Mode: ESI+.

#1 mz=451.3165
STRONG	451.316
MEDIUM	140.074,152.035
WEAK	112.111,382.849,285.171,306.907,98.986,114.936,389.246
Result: By mass alone: 112.111 C7H14N+. No confident formula. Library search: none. Observed at 6.3 min.

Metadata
Organism listed for the study: Homo sapiens
Instrument: maXis
Preparation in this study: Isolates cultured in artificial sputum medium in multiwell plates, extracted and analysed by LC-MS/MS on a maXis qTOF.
Medium: artificial sputum medium
Material: culture
Study: CF Strains ASM Media
